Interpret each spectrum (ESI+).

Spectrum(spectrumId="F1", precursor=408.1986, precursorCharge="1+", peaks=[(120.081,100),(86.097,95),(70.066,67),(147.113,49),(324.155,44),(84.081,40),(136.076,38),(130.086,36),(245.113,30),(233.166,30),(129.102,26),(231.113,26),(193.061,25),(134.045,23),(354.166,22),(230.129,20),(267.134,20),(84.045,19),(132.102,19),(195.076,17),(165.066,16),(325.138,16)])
Losses from the precursor: 3 H2O to 354.166. Low-mass fragments fit 147.113 C6H15N2O2+, 86.097 C5H12N+, 84.081 C5H10N+, 84.045 C4H6NO+, 70.066 C4H8N+. Often a marker: 86.097 (leucine or isoleucine immonium), 84.081 (lysine or pipecolate immonium), 84.045 (glutamate or glutamine fragment); isomers are possible. Formula candidates: C16H30N3O9+, score 0.10. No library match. Retention time: 49 s.

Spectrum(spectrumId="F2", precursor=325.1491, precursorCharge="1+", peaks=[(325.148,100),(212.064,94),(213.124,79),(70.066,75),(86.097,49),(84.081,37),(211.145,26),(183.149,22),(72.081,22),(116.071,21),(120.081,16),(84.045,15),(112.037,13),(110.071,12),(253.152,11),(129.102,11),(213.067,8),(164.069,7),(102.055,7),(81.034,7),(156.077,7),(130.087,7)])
Ion formula probably C12H22N4NaO5+. Confidence 0.50. Retention time: 49 s.
Peak assignments: 70.066 = C4H8N+; 72.081 = C4H10N+; 81.034 = C5H5O+; 84.045 = C4H6NO+; 84.081 = C5H10N+; 86.097 = C5H12N+; 102.055 = C4H8NO2+; 110.071 = C5H8N3+; 112.037 = C3H7NNaO2+; 116.071 = C5H10NO2+; 129.102 = C6H13N2O+; 130.087 = C6H12NO2+; 156.077 = C6H10N3O2+; 164.069 = C7H11NNaO2+; 183.149 = C10H19N2O+; 211.145 = C11H19N2O2+; 212.064 = C6H11N3NaO4+; 213.124 = C10H17N2O3+; 325.148 = C12H22N4NaO5+ precursor

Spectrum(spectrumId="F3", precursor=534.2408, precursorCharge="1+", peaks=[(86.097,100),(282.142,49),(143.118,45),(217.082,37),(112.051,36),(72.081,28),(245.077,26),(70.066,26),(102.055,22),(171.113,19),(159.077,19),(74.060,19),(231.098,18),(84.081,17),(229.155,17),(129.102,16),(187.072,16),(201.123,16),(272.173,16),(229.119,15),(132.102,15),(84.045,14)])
Ion formula probably C21H36N5O11+. Confidence 0.68. Retention time: 51 s.
Peak assignments: 70.066 = C4H8N+; 72.081 = C4H10N+; 74.060 = C3H8NO+; 84.045 = C4H6NO+; 84.081 = C5H10N+; 86.097 = C5H12N+; 102.055 = C4H8NO2+; 112.051 = C4H6N3O+; 129.102 = C6H13N2O+; 132.102 = C6H14NO2+; 143.118 = C7H15N2O+; 159.077 = C6H11N2O3+; 171.113 = C8H15N2O2+; 187.072 = C7H11N2O4+; 201.123 = C9H17N2O3+; 217.082 = C8H13N2O5+; 229.119 = C10H17N2O4+; 229.155 = C11H21N2O3+; 231.098 = C9H15N2O5+; 245.077 = C9H13N2O6+; 272.173 = C11H22N5O3+

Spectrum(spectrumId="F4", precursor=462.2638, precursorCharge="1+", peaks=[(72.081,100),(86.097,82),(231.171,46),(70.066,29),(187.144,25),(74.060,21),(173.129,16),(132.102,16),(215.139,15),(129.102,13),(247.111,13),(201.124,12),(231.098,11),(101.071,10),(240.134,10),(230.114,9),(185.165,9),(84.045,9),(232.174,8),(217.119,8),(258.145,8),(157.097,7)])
Low-mass fragments fit 101.071 C4H9N2O+, 86.097 C5H12N+, 84.045 C4H6NO+, 74.060 C3H8NO+, 72.081 C4H10N+, 70.066 C4H8N+. Often a marker: 86.097 (leucine or isoleucine immonium), 70.066 (proline immonium); isomers are possible. Formula: undetermined. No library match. Retention time: 52 s.

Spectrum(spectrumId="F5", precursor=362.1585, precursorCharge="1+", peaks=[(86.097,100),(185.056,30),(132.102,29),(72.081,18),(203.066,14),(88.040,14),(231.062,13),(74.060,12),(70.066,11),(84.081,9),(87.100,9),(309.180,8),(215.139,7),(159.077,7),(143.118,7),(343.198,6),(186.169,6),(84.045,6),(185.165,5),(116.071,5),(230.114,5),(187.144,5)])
C14H24N3O8+; most likely C14H23N3O8 as [M+H]+. No structure assigned. Likely class: Polypeptides. Confidence 0.97. Retention time: 53 s.
Chance of each structure for C14H23N3O8 [M+H]+: Asp-Asp-Leu, CC(C)CC(NC(=O)C(CC(=O)O)NC(=O)C(N)CC(=O)O)C(=O)O 6%; Asp-Asp-Ile, CCC(C)C(NC(=O)C(CC(=O)O)NC(=O)C(N)CC(=O)O)C(=O)O 5%; not listed 89%
Peak assignments: 70.066 = C4H8N+; 72.081 = C4H10N+; 74.060 = C3H8NO+; 84.045 = C4H6NO+; 84.081 = C5H10N+; 86.097 = C5H12N+; 88.040 = C3H6NO2+; 116.071 = C5H10NO2+; 132.102 = C6H14NO2+; 143.118 = C7H15N2O+; 159.077 = C6H11N2O3+; 185.056 = C7H9N2O4+; 185.165 = C10H21N2O+; 187.144 = C9H19N2O2+; 203.066 = C7H11N2O5+; 215.139 = C10H19N2O3+; 230.114 = C9H16N3O4+; 231.062 = C8H11N2O6+

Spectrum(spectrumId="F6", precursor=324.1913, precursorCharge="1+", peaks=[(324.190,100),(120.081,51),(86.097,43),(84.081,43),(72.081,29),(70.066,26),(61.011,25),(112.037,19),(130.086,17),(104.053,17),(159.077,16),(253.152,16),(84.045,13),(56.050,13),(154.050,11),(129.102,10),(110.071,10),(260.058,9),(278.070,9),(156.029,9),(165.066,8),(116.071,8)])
Ion formula probably C14H27N3NaO4+. Confidence 0.57. Retention time: 53 s.
Peak assignments: 56.050 = C3H6N+; 70.066 = C4H8N+; 72.081 = C4H10N+; 84.045 = C4H6NO+; 84.081 = C5H10N+; 86.097 = C5H12N+; 110.071 = C5H8N3+; 112.037 = C3H7NNaO2+; 116.071 = C5H10NO2+; 129.102 = C6H13N2O+; 130.086 = C6H12NO2+; 154.050 = C7H8NO3+; 156.029 = C6H6NO4+; 159.077 = C6H11N2O3+; 165.066 = C8H9N2O2+; 253.152 = C11H22N2NaO3+ loss of C3H5NO; 324.190 = C14H27N3NaO4+ precursor

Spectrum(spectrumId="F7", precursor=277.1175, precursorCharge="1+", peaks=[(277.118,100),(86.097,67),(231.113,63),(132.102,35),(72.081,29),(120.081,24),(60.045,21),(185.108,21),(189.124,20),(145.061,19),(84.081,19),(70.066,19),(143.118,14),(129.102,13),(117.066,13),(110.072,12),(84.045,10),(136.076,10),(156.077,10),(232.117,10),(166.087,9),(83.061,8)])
Ion formula probably C14H17N2O4+. Confidence 0.65. Retention time: 54 s.
Peak assignments: 60.045 = C2H6NO+; 70.066 = C4H8N+; 72.081 = C4H10N+; 83.061 = C4H7N2+; 84.045 = C4H6NO+; 84.081 = C5H10N+; 86.097 = C5H12N+; 117.066 = C4H9N2O2+; 129.102 = C6H13N2O+; 136.076 = C8H10NO+; 145.061 = C5H9N2O3+; 166.087 = C9H12NO2+; 185.108 = C12H13N2+ loss of C2H4O4; 231.113 = C13H15N2O2+ loss of CH2O2; 277.118 = C14H17N2O4+ precursor

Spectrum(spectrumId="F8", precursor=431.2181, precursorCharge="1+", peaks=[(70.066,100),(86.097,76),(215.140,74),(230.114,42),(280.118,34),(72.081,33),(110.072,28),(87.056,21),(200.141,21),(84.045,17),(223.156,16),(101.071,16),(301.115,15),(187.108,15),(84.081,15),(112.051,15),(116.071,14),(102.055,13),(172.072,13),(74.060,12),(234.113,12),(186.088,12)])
Low-mass fragments fit 116.071 C5H10NO2+, 102.055 C4H8NO2+, 101.071 C4H9N2O+, 87.056 C3H7N2O+, 86.097 C5H12N+, 84.081 C5H10N+, 84.045 C4H6NO+, 74.060 C3H8NO+, 72.081 C4H10N+, 70.066 C4H8N+. Often a marker: 86.097 (leucine or isoleucine immonium), 84.081 (lysine or pipecolate immonium), 84.045 (glutamate or glutamine fragment); isomers are possible. Formula: undetermined. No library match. Retention time: 55 s.

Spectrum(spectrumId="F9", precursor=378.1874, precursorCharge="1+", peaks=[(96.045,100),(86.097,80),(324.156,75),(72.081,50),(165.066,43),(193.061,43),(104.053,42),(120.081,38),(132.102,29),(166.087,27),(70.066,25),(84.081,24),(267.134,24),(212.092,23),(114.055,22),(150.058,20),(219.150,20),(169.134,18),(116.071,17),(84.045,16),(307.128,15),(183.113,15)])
Losses from the precursor: 3 H2O to 324.156. Low-mass fragments fit 116.071 C5H10NO2+, 114.055 C5H8NO2+, 86.097 C5H12N+, 84.081 C5H10N+, 84.045 C4H6NO+, 72.081 C4H10N+, 70.066 C4H8N+. Often a marker: 86.097 (leucine or isoleucine immonium), 84.081 (lysine or pipecolate immonium), 84.045 (glutamate or glutamine fragment); isomers are possible. Formula candidates: C15H28N3O8+, score 0.20. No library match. Retention time: 56 s.

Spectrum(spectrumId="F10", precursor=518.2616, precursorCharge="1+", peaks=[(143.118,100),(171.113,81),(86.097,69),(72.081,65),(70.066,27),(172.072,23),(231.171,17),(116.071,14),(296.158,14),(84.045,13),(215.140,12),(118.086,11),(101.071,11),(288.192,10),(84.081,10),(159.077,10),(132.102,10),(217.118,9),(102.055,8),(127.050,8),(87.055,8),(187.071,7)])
Ion formula probably C25H36N5O7+. Confidence 0.51. Retention time: 58 s.
Peak assignments: 70.066 = C4H8N+; 72.081 = C4H10N+; 84.045 = C4H6NO+; 84.081 = C5H10N+; 86.097 = C5H12N+; 87.055 = C3H7N2O+; 101.071 = C4H9N2O+; 102.055 = C4H8NO2+; 116.071 = C5H10NO2+; 118.086 = C5H12NO2+; 127.050 = C5H7N2O2+; 132.102 = C6H14NO2+; 143.118 = C7H15N2O+; 159.077 = C6H11N2O3+; 171.113 = C8H15N2O2+; 172.072 = C6H10N3O3+; 187.071 = C7H11N2O4+; 215.140 = C10H19N2O3+; 217.118 = C9H17N2O4+; 231.171 = C11H23N2O3+; 288.192 = C13H26N3O4+; 296.158 = C9H22N5O6+

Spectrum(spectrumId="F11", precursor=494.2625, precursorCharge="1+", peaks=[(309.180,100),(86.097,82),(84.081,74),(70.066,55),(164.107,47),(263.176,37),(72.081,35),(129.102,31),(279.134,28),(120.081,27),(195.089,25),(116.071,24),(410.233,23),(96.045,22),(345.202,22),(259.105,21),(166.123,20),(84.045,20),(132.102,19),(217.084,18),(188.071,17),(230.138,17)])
Low-mass fragments fit 132.102 C6H14NO2+, 116.071 C5H10NO2+, 86.097 C5H12N+, 84.081 C5H10N+, 84.045 C4H6NO+, 72.081 C4H10N+, 70.066 C4H8N+. Often a marker: 86.097 (leucine or isoleucine immonium), 84.081 (lysine or pipecolate immonium), 84.045 (glutamate or glutamine fragment); isomers are possible. Formula: undetermined. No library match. Retention time: 60 s.

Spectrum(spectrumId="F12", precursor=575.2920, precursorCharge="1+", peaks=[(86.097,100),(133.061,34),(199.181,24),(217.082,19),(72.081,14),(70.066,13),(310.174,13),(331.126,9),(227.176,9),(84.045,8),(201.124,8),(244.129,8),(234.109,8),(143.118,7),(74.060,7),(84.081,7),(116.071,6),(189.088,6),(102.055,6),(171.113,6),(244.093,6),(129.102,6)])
Low-mass fragments fit 116.071 C5H10NO2+, 102.055 C4H8NO2+, 86.097 C5H12N+, 84.081 C5H10N+, 84.045 C4H6NO+, 74.060 C3H8NO+, 72.081 C4H10N+, 70.066 C4H8N+. Often a marker: 86.097 (leucine or isoleucine immonium); isomers are possible. Formula: undetermined. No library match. Retention time: 61 s.

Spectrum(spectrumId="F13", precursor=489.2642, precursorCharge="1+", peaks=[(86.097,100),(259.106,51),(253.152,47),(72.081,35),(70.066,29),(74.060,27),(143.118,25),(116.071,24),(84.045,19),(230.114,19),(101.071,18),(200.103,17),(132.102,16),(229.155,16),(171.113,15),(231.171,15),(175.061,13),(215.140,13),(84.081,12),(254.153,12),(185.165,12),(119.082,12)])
Ion formula probably C20H37N6O8+. This scan alone may not settle the call. Confidence 0.68. Retention time: 61 s.
Peak assignments: 70.066 = C4H8N+; 72.081 = C4H10N+; 74.060 = C3H8NO+; 84.045 = C4H6NO+; 84.081 = C5H10N+; 86.097 = C5H12N+; 101.071 = C4H9N2O+; 116.071 = C5H10NO2+; 119.082 = C4H11N2O2+; 132.102 = C6H14NO2+; 143.118 = C7H15N2O+; 171.113 = C8H15N2O2+; 175.061 = C7H11O5+; 185.165 = C10H21N2O+; 200.103 = C8H14N3O3+; 215.140 = C10H19N2O3+; 229.155 = C11H21N2O3+; 230.114 = C9H16N3O4+; 231.171 = C11H23N2O3+

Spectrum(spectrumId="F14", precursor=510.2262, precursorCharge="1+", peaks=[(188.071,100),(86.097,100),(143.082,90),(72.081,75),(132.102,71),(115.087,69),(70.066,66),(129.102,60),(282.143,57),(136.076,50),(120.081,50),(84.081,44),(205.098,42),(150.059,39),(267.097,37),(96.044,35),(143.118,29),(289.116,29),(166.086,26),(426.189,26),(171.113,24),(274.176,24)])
Low-mass fragments fit 143.082 C6H11N2O2+, 115.087 C5H11N2O+, 86.097 C5H12N+, 84.081 C5H10N+, 72.081 C4H10N+, 70.066 C4H8N+. Often a marker: 86.097 (leucine or isoleucine immonium), 84.081 (lysine or pipecolate immonium), 70.066 (proline immonium); isomers are possible. Formula: undetermined. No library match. Retention time: 62 s.

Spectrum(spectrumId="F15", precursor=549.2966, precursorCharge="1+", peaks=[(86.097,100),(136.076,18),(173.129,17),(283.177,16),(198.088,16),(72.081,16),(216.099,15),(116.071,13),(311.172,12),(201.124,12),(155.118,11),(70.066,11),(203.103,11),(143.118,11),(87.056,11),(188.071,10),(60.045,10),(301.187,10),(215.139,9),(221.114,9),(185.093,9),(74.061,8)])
Low-mass fragments fit 136.076 C8H10NO+, 116.071 C5H10NO2+, 87.056 C3H7N2O+, 86.097 C5H12N+, 74.061 C3H8NO+, 72.081 C4H10N+, 70.066 C4H8N+, 60.045 C2H6NO+. Often a marker: 136.076 (tyrosine immonium), 86.097 (leucine or isoleucine immonium); isomers are possible. Formula candidates: C32H41N2O6+, score 0.14. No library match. Retention time: 62 s.

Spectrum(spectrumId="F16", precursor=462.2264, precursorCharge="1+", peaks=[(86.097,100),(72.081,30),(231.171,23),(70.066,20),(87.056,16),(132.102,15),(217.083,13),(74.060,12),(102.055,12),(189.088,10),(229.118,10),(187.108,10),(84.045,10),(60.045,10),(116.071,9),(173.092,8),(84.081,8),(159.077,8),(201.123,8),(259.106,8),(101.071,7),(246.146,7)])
Low-mass fragments fit 159.077 C6H11N2O3+, 116.071 C5H10NO2+, 102.055 C4H8NO2+, 101.071 C4H9N2O+, 87.056 C3H7N2O+, 86.097 C5H12N+, 84.081 C5H10N+, 84.045 C4H6NO+, 74.060 C3H8NO+, 72.081 C4H10N+, 70.066 C4H8N+, 60.045 C2H6NO+. Often a marker: 86.097 (leucine or isoleucine immonium), 70.066 (proline immonium); isomers are possible. Formula candidates: C20H36N3O7S+, score 0.12. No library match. Retention time: 62 s.

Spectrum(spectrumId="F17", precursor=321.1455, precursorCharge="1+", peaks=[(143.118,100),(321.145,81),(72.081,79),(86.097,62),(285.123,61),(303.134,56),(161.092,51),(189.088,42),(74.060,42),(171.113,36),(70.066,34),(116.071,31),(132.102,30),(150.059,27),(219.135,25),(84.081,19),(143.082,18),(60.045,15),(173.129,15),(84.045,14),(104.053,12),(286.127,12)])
Ion formula probably C16H21N2O5+. Confidence 0.74. Retention time: 65 s.
Peak assignments: 60.045 = C2H6NO+; 70.066 = C4H8N+; 72.081 = C4H10N+; 74.060 = C3H8NO+; 84.045 = C4H6NO+; 84.081 = C5H10N+; 86.097 = C5H12N+; 116.071 = C5H10NO2+; 132.102 = C6H14NO2+; 143.082 = C6H11N2O2+; 143.118 = C7H15N2O+; 161.092 = C6H13N2O3+; 171.113 = C8H15N2O2+; 173.129 = C8H17N2O2+; 189.088 = C7H13N2O4+; 285.123 = C16H17N2O3+ loss of 2 H2O; 303.134 = C16H19N2O4+ loss of H2O; 321.145 = C16H21N2O5+ precursor

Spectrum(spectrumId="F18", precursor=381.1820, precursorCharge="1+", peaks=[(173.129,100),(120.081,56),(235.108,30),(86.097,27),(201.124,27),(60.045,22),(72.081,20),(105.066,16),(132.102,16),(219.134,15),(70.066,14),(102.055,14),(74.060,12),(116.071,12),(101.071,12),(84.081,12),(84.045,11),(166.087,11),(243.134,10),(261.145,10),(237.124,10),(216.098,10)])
Formula candidates: C22H25N2O4+, score 0.65. The first would be C22H24N2O4 as [M+H]+. Under C22H25N2O4+: peaks explained: 243.134 C11H19N2O4+, 237.124 C12H17N2O3+, 235.108 C12H15N2O3+, 201.124 C9H17N2O3+, 173.129 C8H17N2O2+, 166.087 C9H12NO2+, 132.102 C6H14NO2+, 116.071 C5H10NO2+, 105.066 C3H9N2O2+, 102.055 C4H8NO2+, 101.071 C4H9N2O+, 86.097 C5H12N+, 84.081 C5H10N+, 84.045 C4H6NO+, 74.060 C3H8NO+, 72.081 C4H10N+, 70.066 C4H8N+, 60.045 C2H6NO+. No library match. Retention time: 71 s.

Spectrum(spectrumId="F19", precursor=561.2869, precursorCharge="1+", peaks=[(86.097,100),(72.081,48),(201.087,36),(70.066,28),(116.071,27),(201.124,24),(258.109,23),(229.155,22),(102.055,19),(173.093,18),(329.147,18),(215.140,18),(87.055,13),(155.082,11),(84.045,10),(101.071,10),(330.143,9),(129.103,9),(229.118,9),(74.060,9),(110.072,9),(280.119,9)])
Low-mass fragments fit 116.071 C5H10NO2+, 102.055 C4H8NO2+, 101.071 C4H9N2O+, 87.055 C3H7N2O+, 86.097 C5H12N+, 84.045 C4H6NO+, 74.060 C3H8NO+, 72.081 C4H10N+, 70.066 C4H8N+. Often a marker: 86.097 (leucine or isoleucine immonium), 70.066 (proline immonium); isomers are possible. Formula: undetermined. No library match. Retention time: 72 s.

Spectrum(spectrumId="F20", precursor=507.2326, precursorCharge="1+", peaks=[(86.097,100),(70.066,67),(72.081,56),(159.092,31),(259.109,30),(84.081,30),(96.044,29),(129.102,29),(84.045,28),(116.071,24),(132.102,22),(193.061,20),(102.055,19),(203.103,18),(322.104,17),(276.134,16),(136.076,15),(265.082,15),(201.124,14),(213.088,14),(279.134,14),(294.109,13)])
Low-mass fragments fit 159.092 C10H11N2+, 116.071 C5H10NO2+, 102.055 C4H8NO2+, 86.097 C5H12N+, 84.081 C5H10N+, 84.045 C4H6NO+, 72.081 C4H10N+, 70.066 C4H8N+. Often a marker: 159.092 (tryptophan immonium), 86.097 (leucine or isoleucine immonium), 84.081 (lysine or pipecolate immonium); isomers are possible. Formula: undetermined. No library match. Retention time: 72 s.

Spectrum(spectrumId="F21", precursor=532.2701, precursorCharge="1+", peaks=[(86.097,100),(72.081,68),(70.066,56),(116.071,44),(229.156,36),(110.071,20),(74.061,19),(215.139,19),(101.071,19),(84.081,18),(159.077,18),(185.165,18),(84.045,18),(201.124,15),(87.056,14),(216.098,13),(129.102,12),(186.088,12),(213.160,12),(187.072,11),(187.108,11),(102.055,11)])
Low-mass fragments fit 116.071 C5H10NO2+, 102.055 C4H8NO2+, 101.071 C4H9N2O+, 87.056 C3H7N2O+, 86.097 C5H12N+, 84.081 C5H10N+, 84.045 C4H6NO+, 74.061 C3H8NO+, 72.081 C4H10N+, 70.066 C4H8N+. Often a marker: 86.097 (leucine or isoleucine immonium), 84.081 (lysine or pipecolate immonium), 84.045 (glutamate or glutamine fragment); isomers are possible. Formula: undetermined. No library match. Retention time: 72 s.

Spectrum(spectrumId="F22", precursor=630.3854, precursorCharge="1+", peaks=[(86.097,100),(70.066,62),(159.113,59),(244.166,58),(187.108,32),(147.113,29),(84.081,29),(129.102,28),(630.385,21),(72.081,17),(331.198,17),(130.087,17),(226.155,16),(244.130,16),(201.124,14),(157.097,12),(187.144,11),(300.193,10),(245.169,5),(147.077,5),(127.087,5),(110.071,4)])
Ion formula probably C28H52N7O9+. Confidence 0.85. Retention time: 73 s.
Peak assignments: 70.066 = C4H8N+; 72.081 = C4H10N+; 84.081 = C5H10N+; 86.097 = C5H12N+; 110.071 = C5H8N3+; 127.087 = C6H11N2O+; 129.102 = C6H13N2O+; 130.087 = C6H12NO2+; 147.077 = C5H11N2O3+; 147.113 = C6H15N2O2+; 157.097 = C7H13N2O2+; 159.113 = C7H15N2O2+; 187.108 = C8H15N2O3+; 187.144 = C9H19N2O2+; 201.124 = C9H17N2O3+; 226.155 = C11H20N3O2+; 244.166 = C11H22N3O3+; 331.198 = C14H27N4O5+; 630.385 = C28H52N7O9+ precursor

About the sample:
Species: Mus musculus
MS platform: QExactive
Sample metadata: material: feces; strain: DBA/2J; time: 2 weeks
Study: Mouse Paroxetine administration
Repository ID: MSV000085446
